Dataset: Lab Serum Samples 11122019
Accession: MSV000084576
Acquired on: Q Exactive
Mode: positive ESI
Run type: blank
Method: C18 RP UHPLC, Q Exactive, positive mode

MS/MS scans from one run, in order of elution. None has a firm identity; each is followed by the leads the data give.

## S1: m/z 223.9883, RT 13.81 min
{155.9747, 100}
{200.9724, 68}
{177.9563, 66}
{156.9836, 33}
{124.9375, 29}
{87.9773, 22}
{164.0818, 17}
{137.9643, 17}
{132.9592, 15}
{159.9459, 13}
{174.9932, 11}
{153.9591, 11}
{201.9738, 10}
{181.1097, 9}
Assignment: Reads as inorganic or metal-containing ion. Estimated probability 0.80.

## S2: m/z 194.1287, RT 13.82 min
{194.1294, 100} (C10H16N3O+ (precursor))
{152.1182, 71} (C8H14N3+ (C2H2O lost))
{135.0443, 67}
{135.0917, 44} (C8H11N2+ (C2H5NO lost))
{152.0819, 28} (C7H10N3O+ (C3H6 lost))
{176.0816, 24}
{136.0867, 24} (C7H10N3+ (C3H6O lost))
{135.0660, 22}
{58.0659, 18} (C3H8N+)
{151.0979, 16}
{70.0658, 14} (C4H8N+)
{152.0931, 14}
{153.1023, 14} (C8H13N2O+ (C2H3N lost))
{149.1074, 13} (C9H13N2+ (CH3NO lost))
Assignment: Ion formula probably C10H16N3O+. Estimated probability 0.52.

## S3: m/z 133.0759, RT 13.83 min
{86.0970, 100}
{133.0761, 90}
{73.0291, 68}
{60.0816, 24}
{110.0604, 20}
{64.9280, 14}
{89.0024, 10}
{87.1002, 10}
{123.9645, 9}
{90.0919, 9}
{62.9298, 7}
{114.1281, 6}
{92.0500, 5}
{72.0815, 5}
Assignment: Ion formula probably C8H9N2+. Another ion of the same compound would help confirm this. Some main peaks are unassigned, so the spectrum may be mixed.

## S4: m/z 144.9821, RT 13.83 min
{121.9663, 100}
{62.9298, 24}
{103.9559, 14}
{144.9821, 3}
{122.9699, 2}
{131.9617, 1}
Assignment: Reads as inorganic or metal-containing ion. Estimated probability 0.80.

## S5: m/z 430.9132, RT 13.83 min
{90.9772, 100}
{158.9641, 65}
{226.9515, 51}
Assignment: Reads as salt cluster ion (C6H6O12Na7+). Estimated probability 0.84.

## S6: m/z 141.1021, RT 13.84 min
{141.1023, 100} (C7H13N2O+ (precursor))
{99.0921, 54} (C5H11N2+ (C2H2O lost))
{59.0612, 44} (C2H7N2+ (C5H6O lost))
{118.9676, 33}
{83.0497, 28} (C5H7O+ (C2H6N2 lost))
{74.0971, 22} (C4H12N+ (C3HNO lost))
{116.9722, 16}
{58.0659, 14} (C3H8N+ (C4H5NO lost))
{98.0970, 12} (C6H12N+ (HNCO lost))
{82.0658, 11} (C5H8N+ (C2H5NO lost))
{99.0816, 11} (C6H11O+ (CH2N2 lost))
{100.0761, 9} (C5H10NO+ (C2H3N lost))
{55.0550, 7} (C4H7+ (C3H6N2O lost))
{60.0452, 7} (C2H6NO+ (C5H7N lost))
Assignment: C7H13N2O+; most likely C7H12N2O as [M+H]+. No structure assigned. Estimated probability 0.88.

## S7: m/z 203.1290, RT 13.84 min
{203.1296, 100} (C11H15N4+ (precursor))
{186.1028, 26} (C11H12N3+ (NH3 lost))
{111.9687, 17}
{122.0713, 15} (C6H8N3+ (C5H7N lost))
{162.1028, 15} (C9H12N3+ (C2H3N lost))
{161.1066, 8}
{163.0862, 8}
{129.9795, 7}
{187.0979, 7} (C10H11N4+ (CH4 lost))
{163.0981, 6} (C8H11N4+ (C3H4 lost))
{121.0763, 5} (C7H9N2+ (C4H6N2 lost))
{185.1077, 5}
{160.0860, 4}
{112.9670, 4}
Assignment: Ion formula probably C11H15N4+. This scan alone may not settle the call. Estimated probability 0.71.

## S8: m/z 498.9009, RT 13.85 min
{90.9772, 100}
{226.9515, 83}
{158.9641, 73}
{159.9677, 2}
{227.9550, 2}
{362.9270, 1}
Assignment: Reads as salt cluster ion (C7H3O10F6Na6+). Estimated probability 0.96.

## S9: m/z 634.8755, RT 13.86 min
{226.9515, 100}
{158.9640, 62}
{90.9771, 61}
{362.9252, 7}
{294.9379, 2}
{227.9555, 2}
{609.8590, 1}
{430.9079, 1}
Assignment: Reads as inorganic or metal-containing ion. Estimated probability 0.80.

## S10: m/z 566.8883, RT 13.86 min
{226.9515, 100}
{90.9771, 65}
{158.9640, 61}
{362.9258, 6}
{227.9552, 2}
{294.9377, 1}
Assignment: Reads as inorganic or metal-containing ion. Estimated probability 0.80.

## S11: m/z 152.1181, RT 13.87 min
{152.1180, 100} (C8H14N3+ (precursor))
{111.0666, 16}
{109.0764, 13} (C6H9N2+ (C2H5N lost))
{134.0712, 11}
{110.0718, 10} (C5H8N3+ (C3H6 lost))
{124.0871, 7} (C6H10N3+ (C2H4 lost))
{111.0921, 7} (C6H11N2+ (C2H3N lost))
{83.0609, 6} (C4H7N2+ (C4H7N lost))
{69.0453, 6} (C3H5N2+ (C5H9N lost))
{135.0663, 5}
{93.0452, 5} (C5H5N2+ (C3H9N lost))
{111.0553, 4}
{135.0552, 3}
{94.0656, 3} (C6H8N+ (C2H6N2 lost))
Assignment: Ion formula probably C8H14N3+. Estimated probability 0.88.

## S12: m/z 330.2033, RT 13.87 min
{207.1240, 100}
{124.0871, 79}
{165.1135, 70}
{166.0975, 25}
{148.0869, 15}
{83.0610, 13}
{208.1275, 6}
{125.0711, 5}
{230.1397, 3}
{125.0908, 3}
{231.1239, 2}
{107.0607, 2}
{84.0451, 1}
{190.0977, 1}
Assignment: Fragments with one fitting formula: 166.0975 C8H12N3O+, 125.0711 C6H9N2O+, 124.0871 C6H10N3+, 83.0610 C4H7N2+. Formula: undetermined. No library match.

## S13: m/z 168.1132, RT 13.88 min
{109.0763, 100} (C6H9N2+ (C2H5NO lost))
{168.1131, 69} (C8H14N3O+ (precursor))
{125.0906, 51}
{125.0824, 39}
{124.0872, 38} (C6H10N3+ (C2H4O lost))
{150.0661, 32}
{126.0663, 23} (C5H8N3O+ (C3H6 lost))
{150.1024, 22} (C8H12N3+ (H2O lost))
{59.0612, 19} (C2H7N2+)
{126.0770, 18}
{126.1025, 18} (C6H12N3+ (C2H2O lost))
{151.0865, 17} (C8H11N2O+ (NH3 lost))
{125.0712, 15} (C6H9N2O+ (C2H5N lost))
{127.0867, 14} (C6H11N2O+ (C2H3N lost))
Assignment: C8H14N3O+; most likely C8H13N3O as [M+H]+. No structure assigned. Estimated probability 0.84.

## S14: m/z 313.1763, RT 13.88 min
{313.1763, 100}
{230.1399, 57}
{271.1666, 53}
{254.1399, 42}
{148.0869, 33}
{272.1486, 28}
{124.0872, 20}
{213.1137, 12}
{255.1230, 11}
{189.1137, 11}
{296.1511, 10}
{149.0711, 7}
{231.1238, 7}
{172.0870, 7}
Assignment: Neutral losses: NH3 to 296.1511, C2H2O to 271.1666. Tentative formulas, best first: C15H25N2O5+ (54% of fragment height). The first would be C15H24N2O5 as [M+H]+. Assuming C15H25N2O5+: assigned ions: 296.1511 C15H22NO5+, 271.1666 C13H23N2O4+, 255.1230 C13H19O5+, 254.1399 C13H20NO4+, 231.1238 C11H19O5+, 230.1399 C11H20NO4+, 213.1137 C11H17O4+, 189.1137 C9H17O4+, 149.0711 C8H9N2O+. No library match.

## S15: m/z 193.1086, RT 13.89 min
{193.1088, 100} (C9H13N4O+ (precursor))
{135.0442, 67}
{176.0820, 60} (C9H10N3O+ (NH3 lost))
{152.0818, 55} (C7H10N3O+ (C2H3N lost))
{135.0917, 53} (C8H11N2+ (CH2N2O lost))
{151.0973, 41}
{111.9685, 39}
{134.0712, 26} (C7H8N3+ (C2H5NO lost))
{152.1178, 25}
{107.0608, 24} (C6H7N2+ (C3H6N2O lost))
{150.1023, 24} (C8H12N3+ (HNCO lost))
{176.1188, 22}
{58.0659, 21} (C3H8N+)
{124.0869, 21} (C6H10N3+ (C3H3NO lost))
Assignment: The ion is C9H13N4O+. Another ion of the same compound would help confirm this. Estimated probability 0.96.

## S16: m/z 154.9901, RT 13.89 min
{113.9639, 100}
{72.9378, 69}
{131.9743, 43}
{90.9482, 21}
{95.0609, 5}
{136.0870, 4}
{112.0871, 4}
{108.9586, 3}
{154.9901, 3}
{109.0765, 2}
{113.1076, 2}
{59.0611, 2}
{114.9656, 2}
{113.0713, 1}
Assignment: Reads as inorganic or metal-containing ion. Estimated probability 0.80.

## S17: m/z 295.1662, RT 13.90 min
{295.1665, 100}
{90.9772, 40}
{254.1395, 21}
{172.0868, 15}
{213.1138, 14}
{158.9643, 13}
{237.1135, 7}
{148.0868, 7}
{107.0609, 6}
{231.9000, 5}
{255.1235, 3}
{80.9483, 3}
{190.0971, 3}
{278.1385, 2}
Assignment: The ion is C16H19N6+.

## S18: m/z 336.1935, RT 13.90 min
{336.1930, 100} (C17H26N3O4+ (precursor))
{149.0709, 65} (C8H9N2O+)
{64.9782, 18}
{254.1397, 17} (C13H20NO4+ (C4H6N2 lost))
{213.1142, 14}
{218.8692, 10}
{148.0869, 9} (C8H10N3+)
{107.0611, 8} (C6H7N2+)
{319.1663, 8} (C17H23N2O4+ (NH3 lost))
{295.1660, 7} (C15H23N2O4+ (C2H3N lost))
{172.0868, 5} (C10H10N3+)
{308.9004, 4}
{237.1131, 3} (C13H17O4+ (C4H9N3 lost))
{296.1517, 3}
Assignment: Ion formula probably C17H26N3O4+. Estimated probability 0.69.

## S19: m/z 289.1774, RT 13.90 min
{166.0974, 100} (C8H12N3O+)
{124.0871, 93} (C6H10N3+)
{165.1138, 26} (C8H13N4+)
{125.0711, 12} (C6H9N2O+)
{83.0610, 9} (C4H7N2+)
{148.0871, 7} (C8H10N3+)
{247.1164, 6}
{125.0910, 5}
{231.1248, 5} (C12H15N4O+ (C2H6N2 lost))
{80.9486, 5}
{190.9259, 4}
{230.1290, 4} (C13H16N3O+ (CH5N3 lost))
{189.1142, 4} (C10H13N4+)
{177.8542, 4}
Assignment: C14H21N6O+; most likely C14H20N6O as [M+H]+. No structure assigned. This scan alone may not settle the call. Estimated probability 0.80.

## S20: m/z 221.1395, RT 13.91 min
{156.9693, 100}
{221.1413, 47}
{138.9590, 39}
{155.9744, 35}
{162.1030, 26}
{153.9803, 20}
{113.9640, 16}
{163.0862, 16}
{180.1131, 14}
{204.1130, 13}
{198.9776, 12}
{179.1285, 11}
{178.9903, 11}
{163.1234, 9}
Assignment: Reads as inorganic or metal-containing ion. Estimated probability 0.80.

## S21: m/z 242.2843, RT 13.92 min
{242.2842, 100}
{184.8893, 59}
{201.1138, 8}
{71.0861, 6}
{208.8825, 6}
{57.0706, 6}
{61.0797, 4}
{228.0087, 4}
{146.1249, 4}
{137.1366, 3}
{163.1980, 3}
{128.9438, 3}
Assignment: The ion is C16H36N+. This scan alone may not settle the call.

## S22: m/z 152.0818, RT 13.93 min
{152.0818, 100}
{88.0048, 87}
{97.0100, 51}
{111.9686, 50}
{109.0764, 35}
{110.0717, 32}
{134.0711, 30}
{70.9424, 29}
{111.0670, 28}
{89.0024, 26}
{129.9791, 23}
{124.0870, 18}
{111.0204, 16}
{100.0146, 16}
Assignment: Ion formula probably C7H10N3O+.

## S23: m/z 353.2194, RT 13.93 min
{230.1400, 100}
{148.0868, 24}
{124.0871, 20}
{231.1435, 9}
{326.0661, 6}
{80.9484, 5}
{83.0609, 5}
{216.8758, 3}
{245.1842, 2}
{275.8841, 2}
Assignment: Fragments with one fitting formula: 124.0871 C6H10N3+, 83.0609 C4H7N2+. Formula: undetermined. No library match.

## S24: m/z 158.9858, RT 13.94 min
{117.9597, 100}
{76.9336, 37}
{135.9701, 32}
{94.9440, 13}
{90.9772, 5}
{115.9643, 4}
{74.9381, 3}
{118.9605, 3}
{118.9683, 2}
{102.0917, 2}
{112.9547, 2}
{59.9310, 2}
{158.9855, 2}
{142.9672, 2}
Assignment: Reads as inorganic or metal-containing ion. Estimated probability 0.80.

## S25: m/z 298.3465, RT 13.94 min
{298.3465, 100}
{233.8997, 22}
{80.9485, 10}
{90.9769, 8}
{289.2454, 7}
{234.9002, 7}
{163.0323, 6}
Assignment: Ion formula probably C20H44N+.

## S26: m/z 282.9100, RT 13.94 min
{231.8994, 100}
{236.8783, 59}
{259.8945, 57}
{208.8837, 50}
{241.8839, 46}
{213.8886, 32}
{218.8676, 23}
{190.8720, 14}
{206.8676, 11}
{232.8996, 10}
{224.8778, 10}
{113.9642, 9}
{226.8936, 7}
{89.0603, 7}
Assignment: Reads as inorganic or metal-containing ion. Estimated probability 0.80.

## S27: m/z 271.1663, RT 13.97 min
{230.1400, 100} (C12H16N5+ (C2H3N lost))
{271.1664, 93} (C14H19N6+ (precursor))
{148.0869, 44} (C8H10N3+)
{254.1407, 31} (C14H16N5+ (NH3 lost))
{124.0873, 28} (C6H10N3+)
{189.1140, 20} (C10H13N4+ (C4H6N2 lost))
{213.1131, 19}
{231.1238, 16}
{172.0866, 12} (C10H10N3+ (C4H9N3 lost))
{107.0608, 9} (C6H7N2+)
{62.0485, 4}
Assignment: Ion formula probably C14H19N6+. Estimated probability 0.58.

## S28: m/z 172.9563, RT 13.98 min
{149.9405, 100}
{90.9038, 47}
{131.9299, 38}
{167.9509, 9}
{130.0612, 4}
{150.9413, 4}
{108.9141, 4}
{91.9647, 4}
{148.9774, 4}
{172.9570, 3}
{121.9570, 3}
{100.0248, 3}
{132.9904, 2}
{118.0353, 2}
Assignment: Reads as inorganic or metal-containing ion. Estimated probability 0.80.

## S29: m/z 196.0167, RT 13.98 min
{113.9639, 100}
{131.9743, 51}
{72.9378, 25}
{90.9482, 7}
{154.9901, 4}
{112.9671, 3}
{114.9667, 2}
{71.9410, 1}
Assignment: Reads as inorganic or metal-containing ion. Estimated probability 0.80.
